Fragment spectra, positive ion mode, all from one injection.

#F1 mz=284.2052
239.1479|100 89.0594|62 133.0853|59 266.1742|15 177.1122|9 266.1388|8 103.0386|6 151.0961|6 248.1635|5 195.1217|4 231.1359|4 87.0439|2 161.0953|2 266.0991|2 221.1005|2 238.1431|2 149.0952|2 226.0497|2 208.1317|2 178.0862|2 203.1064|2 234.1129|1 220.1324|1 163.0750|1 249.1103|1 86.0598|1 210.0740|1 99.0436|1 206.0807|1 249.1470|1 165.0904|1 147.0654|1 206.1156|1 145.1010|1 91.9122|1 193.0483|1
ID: By mass alone: 151.0961 C6H15O4+. Formula: undetermined. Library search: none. Eluted at 2.3 min.

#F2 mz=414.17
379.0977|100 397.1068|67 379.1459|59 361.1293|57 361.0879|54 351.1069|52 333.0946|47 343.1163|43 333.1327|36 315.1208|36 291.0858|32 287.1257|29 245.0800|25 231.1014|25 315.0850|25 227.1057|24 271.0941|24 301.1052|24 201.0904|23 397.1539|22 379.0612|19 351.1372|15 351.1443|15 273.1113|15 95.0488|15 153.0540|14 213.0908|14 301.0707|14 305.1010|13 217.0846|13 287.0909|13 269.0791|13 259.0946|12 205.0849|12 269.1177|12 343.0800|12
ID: By mass alone: 153.0540 C8H9O3+, 95.0488 C6H7O+. Formula: undetermined. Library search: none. Eluted at 2.4 min.

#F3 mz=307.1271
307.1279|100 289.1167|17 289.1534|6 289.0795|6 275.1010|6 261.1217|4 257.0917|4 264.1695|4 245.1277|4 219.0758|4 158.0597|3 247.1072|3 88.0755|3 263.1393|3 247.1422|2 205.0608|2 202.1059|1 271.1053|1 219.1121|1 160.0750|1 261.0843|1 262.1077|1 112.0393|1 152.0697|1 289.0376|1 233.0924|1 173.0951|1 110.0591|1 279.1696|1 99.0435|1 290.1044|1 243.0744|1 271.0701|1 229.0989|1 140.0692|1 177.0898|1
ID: By mass alone: 152.0697 C8H10NO2+, 112.0393 C5H6NO2+, 99.0435 C5H7O2+, 88.0755 C4H10NO+. Formula: undetermined. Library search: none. Eluted at 2.4 min.

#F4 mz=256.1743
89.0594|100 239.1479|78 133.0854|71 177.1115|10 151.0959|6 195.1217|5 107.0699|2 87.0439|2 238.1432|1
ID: By mass alone: 151.0959 C6H15O4+. Formula: undetermined. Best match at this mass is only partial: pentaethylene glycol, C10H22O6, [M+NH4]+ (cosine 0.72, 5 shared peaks). Eluted at 2.4 min.

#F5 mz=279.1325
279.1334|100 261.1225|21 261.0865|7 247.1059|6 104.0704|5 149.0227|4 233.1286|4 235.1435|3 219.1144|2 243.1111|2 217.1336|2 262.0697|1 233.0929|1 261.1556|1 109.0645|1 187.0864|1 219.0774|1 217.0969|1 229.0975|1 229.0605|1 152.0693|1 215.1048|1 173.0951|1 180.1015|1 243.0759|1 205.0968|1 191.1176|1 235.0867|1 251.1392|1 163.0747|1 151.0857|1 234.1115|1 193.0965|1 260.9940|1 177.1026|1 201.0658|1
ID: By mass alone: 109.0645 C7H9O+, 104.0704 C4H10NO2+. Formula: undetermined. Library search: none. Eluted at 2.4 min.

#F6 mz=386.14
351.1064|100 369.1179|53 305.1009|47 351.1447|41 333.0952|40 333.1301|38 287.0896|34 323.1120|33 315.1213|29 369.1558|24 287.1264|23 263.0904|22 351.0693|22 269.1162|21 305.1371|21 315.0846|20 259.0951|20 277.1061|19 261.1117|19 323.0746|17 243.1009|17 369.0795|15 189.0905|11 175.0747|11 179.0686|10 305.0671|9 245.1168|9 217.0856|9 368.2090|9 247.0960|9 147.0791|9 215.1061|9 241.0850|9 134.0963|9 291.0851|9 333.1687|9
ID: By mass alone: 134.0963 C9H12N+. Formula: undetermined. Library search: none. Eluted at 2.4 min.

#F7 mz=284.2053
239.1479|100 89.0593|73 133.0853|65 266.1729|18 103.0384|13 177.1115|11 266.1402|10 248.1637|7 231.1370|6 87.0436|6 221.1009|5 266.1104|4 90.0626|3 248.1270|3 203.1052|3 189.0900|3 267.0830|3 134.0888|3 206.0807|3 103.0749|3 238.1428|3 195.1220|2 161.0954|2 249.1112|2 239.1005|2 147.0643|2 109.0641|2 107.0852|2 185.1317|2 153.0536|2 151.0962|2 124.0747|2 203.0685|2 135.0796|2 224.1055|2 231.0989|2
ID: Formula: undetermined. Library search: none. Eluted at 2.4 min.

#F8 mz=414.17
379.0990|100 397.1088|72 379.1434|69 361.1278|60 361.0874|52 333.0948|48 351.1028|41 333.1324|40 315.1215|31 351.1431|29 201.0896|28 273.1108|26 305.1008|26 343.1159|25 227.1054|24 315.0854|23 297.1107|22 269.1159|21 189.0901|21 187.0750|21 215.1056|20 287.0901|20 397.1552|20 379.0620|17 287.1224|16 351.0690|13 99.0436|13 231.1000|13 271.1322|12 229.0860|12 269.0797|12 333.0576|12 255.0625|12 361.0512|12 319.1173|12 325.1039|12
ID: By mass alone: 99.0436 C5H7O2+. Formula: undetermined. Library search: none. Eluted at 2.5 min.

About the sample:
Source given for the study: environmental samples
Acquired on: Q Exactive
Sample metadata: extract: solid phase extraction (PPL), methanol; setting: Amazon rain-forest soil; material: soil dissolved organic matter; method: C18 reverse phase, positive mode, Q Exactive
Title: Soil DOM
Accession: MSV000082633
